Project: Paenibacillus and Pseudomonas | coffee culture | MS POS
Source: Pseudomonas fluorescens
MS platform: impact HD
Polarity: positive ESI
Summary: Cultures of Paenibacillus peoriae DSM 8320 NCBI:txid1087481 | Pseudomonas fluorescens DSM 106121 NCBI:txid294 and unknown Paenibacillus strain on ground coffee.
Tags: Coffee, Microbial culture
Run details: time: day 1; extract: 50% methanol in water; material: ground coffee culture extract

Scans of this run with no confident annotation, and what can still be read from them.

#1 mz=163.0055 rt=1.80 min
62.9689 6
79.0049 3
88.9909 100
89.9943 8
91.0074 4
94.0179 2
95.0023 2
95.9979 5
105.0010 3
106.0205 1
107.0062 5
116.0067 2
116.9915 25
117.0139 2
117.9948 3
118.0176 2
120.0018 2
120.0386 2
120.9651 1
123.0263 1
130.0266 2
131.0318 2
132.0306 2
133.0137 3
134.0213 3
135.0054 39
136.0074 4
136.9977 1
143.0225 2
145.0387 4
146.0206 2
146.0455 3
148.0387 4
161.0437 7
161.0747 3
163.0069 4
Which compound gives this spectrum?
Likely metal adduct ion.

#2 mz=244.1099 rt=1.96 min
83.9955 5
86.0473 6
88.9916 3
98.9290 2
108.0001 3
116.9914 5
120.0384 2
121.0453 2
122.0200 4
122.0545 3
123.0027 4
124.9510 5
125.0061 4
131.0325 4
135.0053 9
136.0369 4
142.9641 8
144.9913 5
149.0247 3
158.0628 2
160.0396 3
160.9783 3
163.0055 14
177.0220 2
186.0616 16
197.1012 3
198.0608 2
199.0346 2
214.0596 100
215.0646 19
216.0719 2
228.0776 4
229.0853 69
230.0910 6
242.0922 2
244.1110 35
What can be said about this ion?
Tentative formulas, best first: C13H14N3O2+ (score 0.22, explains 50%).

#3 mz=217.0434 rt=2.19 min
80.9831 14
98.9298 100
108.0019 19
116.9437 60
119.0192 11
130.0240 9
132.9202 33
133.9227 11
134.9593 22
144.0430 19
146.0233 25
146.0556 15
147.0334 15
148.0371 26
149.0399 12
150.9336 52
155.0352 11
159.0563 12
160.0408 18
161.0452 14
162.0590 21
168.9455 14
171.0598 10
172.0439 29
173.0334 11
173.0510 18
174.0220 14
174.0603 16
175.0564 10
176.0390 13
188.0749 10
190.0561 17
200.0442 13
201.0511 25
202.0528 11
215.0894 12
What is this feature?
Likely inorganic or metal-containing ion. This scan alone may not settle the call.

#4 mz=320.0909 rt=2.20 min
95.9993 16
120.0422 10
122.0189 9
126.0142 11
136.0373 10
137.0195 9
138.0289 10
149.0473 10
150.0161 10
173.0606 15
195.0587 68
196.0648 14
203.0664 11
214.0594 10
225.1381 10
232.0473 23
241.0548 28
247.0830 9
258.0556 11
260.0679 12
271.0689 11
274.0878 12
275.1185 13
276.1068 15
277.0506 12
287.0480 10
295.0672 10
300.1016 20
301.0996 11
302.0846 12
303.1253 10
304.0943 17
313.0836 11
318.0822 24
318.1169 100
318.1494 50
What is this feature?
Losses from the precursor: C2H4O2 to 260.0679. By mass alone: 138.0289 C5H4N3O2+.

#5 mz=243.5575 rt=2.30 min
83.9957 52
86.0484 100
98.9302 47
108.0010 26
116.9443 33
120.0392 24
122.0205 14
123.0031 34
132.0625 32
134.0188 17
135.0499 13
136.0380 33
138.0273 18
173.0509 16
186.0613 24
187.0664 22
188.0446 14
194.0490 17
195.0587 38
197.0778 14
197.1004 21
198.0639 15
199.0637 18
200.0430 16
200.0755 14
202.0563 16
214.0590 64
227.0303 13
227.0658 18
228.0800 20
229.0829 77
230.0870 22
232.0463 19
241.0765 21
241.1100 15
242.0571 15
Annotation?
Likely inorganic or metal-containing ion. This scan alone may not settle the call.

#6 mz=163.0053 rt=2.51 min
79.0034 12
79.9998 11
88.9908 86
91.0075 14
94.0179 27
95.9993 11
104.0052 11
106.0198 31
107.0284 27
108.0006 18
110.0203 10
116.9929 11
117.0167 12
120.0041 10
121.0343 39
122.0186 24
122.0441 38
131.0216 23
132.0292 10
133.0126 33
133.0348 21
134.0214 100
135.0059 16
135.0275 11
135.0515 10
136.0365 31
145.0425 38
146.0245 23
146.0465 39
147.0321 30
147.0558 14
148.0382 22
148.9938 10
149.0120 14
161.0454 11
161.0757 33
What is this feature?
Reads as magnesium adduct ion (MgC5H5N3S+).

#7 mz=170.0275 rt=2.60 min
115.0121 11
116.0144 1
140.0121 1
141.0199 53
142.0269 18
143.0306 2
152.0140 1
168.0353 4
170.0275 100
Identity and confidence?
Reads as calcium adduct ion (CaC9H8N+).

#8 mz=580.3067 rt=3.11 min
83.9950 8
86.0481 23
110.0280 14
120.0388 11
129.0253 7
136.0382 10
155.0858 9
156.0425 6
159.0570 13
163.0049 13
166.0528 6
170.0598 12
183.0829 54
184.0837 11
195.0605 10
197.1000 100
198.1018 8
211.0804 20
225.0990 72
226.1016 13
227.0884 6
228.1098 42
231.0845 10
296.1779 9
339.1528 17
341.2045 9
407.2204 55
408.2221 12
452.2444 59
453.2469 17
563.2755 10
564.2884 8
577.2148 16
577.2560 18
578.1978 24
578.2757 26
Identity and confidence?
Losses from the precursor: NH3 to 563.2755. By mass alone: 155.0858 C12H11+.
